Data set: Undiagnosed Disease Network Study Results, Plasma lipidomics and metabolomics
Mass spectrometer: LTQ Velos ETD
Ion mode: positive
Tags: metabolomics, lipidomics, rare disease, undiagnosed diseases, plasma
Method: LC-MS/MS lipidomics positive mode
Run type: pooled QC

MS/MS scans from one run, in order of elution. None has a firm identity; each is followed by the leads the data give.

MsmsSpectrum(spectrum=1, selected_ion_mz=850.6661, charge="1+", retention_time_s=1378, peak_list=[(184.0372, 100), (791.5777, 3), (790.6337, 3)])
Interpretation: Tentatively the lipid PC O-42:5 (C50H92NO7P, [M+H]+).
Fragment ions: 184.0372: C4H11NO5P+

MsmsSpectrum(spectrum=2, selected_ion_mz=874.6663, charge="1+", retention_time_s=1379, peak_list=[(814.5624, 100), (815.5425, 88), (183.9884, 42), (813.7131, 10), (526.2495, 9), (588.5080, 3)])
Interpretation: Tentative composition C52H93NO7P+. A better scan would help confirm this. Some main peaks are unassigned, so the spectrum may be mixed.

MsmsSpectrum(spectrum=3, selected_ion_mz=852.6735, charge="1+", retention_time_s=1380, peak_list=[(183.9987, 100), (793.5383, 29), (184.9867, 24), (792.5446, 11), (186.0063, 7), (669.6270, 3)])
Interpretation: Tentative composition C50H93NO7P+. What was isolated is the M+2 isotope of that ion.

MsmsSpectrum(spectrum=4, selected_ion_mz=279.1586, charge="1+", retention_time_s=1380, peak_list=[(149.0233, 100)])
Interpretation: Ion C16H23O4+, likely [M+H]+ of C16H22O4; structure open. Likely class: Benzene and substituted derivatives.
Ranked candidates for C16H22O4 [M+H]+: Dibutyl phthalate, CCCCOC(=O)c1ccccc1C(=O)OCCCC: 27%; Diisobutyl phthalate, CC(C)COC(=O)c1ccccc1C(=O)OCC(C)C: 7%; Octyl hydrogen phthalate, CCCCCCCCOC(=O)c1ccccc1C(=O)O: 6%; not listed: 60%
Fragment ions: 149.0233: C8H5O3+

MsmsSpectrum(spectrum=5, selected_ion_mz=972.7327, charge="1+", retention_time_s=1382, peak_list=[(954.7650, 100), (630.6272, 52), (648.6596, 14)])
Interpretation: Tentative composition C54H102NO13+. A better scan would help confirm this. Some main peaks are unassigned, so the spectrum may be mixed.

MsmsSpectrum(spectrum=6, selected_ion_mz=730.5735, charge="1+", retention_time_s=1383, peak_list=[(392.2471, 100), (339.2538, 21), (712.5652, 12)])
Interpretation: Tentative composition C41H81NO7P+. Likely class: Glycerophospholipids. A better scan would help confirm this.
Fragment ions: 339.2538: C20H35O4+; 392.2471: C23H37O3P+•; 712.5652: C41H79NO6P+ (H2O lost)

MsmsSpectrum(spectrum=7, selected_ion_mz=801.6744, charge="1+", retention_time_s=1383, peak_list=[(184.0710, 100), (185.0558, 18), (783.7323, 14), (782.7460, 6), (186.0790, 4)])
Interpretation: Tentative composition C46H92N2O6P+. What was isolated is the M+2 isotope of that ion.

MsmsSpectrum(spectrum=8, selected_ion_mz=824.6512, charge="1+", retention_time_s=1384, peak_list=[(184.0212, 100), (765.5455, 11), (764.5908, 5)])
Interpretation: Tentative composition C48H91NO7P+. Some main peaks are unassigned, so the spectrum may be mixed.

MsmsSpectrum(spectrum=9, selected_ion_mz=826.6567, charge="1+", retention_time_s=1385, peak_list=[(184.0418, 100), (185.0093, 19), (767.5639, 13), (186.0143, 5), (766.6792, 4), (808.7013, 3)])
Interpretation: Tentative composition C48H91NO7P+. What was isolated is the M+2 isotope of that ion.

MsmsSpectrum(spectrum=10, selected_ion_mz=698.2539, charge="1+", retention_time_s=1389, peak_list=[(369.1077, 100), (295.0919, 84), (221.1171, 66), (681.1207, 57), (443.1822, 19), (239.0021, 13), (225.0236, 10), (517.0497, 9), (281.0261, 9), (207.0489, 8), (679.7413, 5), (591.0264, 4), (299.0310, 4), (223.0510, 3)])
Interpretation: Reads as siloxane background ion. A better scan would help confirm this.

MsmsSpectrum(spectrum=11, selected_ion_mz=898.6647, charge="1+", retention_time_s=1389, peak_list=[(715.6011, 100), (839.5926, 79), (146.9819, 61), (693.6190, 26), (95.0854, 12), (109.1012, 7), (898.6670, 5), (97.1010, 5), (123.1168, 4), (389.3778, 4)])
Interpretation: Tentatively the lipid PC O-44:6 (C52H94NO7P, [M+Na]+).
Fragment ions: 95.0854: C7H11+; 97.1010: C7H13+; 109.1012: C8H13+; 146.9819: C2H5NaO4P+; 693.6190: C47H81O3+; 839.5926: C49H85NaO7P+ (C3H9N lost); 898.6670: C52H94NNaO7P+ precursor

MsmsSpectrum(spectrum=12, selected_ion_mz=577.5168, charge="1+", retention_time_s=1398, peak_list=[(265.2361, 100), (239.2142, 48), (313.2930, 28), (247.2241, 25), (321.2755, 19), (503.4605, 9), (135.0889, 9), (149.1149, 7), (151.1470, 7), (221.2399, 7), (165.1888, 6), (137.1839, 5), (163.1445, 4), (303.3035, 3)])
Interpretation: Ion formula C37H69O4+; adduct and structure open. A better scan would help confirm this. Some main peaks are unassigned, so the spectrum may be mixed.

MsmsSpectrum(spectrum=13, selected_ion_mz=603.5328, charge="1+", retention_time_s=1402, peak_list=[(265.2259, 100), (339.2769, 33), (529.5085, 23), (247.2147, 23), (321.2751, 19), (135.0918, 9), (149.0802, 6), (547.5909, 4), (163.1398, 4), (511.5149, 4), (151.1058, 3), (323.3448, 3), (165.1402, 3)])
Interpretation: Ion formula C39H71O4+; adduct and structure open. A better scan would help confirm this. Some main peaks are unassigned, so the spectrum may be mixed.

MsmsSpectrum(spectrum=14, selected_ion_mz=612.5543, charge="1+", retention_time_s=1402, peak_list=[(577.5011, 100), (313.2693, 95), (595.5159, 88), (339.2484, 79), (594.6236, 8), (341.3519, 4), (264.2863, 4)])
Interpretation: Tentative composition C37H74NO5+.

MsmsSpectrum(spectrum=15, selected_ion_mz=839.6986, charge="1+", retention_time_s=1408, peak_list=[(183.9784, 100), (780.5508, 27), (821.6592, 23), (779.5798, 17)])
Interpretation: Probably SM 44:3;O2, C49H95N2O6P, as [M+H]+. A better scan would help confirm this.

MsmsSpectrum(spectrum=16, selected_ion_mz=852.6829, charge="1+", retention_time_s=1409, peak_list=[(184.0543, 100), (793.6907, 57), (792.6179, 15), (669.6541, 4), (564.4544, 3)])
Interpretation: Tentative composition C50H95NO7P+. A better scan would help confirm this. Some main peaks are unassigned, so the spectrum may be mixed.

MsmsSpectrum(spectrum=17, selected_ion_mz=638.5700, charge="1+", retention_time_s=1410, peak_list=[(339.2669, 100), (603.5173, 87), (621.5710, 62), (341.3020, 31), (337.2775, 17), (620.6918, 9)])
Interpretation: Tentative composition C39H76NO5+.
Fragment ions: 337.2775: C24H35N+•; 339.2669: C24H35O+

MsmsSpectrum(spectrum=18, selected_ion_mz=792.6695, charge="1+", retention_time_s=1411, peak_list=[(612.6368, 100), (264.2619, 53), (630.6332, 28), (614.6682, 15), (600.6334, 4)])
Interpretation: Tentative composition C48H90NO7+. A better scan would help confirm this.

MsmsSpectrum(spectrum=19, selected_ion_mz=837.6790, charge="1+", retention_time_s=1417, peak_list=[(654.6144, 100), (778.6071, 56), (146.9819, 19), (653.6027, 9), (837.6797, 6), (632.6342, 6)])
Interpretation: Probably SM 42:1;O2, C47H95N2O6P, as [M+Na]+.
Fragment ions: 146.9819: C2H5NaO4P+; 632.6342: C42H82NO2+; 654.6144: C42H81NNaO2+; 778.6071: C44H86NNaO6P+ (C3H9N lost); 837.6797: C47H95N2NaO6P+ precursor

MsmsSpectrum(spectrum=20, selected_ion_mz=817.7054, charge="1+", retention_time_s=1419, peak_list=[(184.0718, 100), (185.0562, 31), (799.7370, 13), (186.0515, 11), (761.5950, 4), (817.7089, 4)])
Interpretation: Tentative composition C47H96N2O6P+. What was isolated is the M+2 isotope of that ion.

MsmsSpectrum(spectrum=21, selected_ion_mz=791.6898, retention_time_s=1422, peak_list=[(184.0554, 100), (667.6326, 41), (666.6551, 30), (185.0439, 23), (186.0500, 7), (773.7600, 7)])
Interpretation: Tentative composition C45H94N2O6P+. What was isolated is the M+2 isotope of that ion.

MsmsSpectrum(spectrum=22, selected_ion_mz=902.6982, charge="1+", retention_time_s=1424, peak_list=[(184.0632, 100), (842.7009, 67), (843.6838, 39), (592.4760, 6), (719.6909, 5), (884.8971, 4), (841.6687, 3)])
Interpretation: Tentative composition C54H97NO7P+. A better scan would help confirm this.

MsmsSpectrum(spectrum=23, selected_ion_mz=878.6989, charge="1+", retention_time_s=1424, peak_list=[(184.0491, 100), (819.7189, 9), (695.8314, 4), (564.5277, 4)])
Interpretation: Ion formula C52H97NO7P+; adduct and structure open. Likely class: Glycerophospholipids. A better scan would help confirm this.

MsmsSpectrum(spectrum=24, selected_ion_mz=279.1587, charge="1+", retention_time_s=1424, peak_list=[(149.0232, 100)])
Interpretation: Ion C16H23O4+, likely [M+H]+ of C16H22O4; structure open. Likely class: Benzene and substituted derivatives.
Ranked candidates for C16H22O4 [M+H]+: Dibutyl phthalate, CCCCOC(=O)c1ccccc1C(=O)OCCCC: 29%; Diisobutyl phthalate, CC(C)COC(=O)c1ccccc1C(=O)OCC(C)C: 8%; Octyl hydrogen phthalate, CCCCCCCCOC(=O)c1ccccc1C(=O)O: 6%; not listed: 57%
Fragment ions: 149.0232: C8H5O3+

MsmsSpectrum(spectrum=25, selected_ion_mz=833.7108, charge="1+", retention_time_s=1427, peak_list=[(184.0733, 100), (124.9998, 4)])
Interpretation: Tentatively the lipid SM 42:0;O3 (C47H97N2O7P, [M+H]+).
Fragment ions: 124.9998: C2H6O4P+; 184.0733: C5H15NO4P+
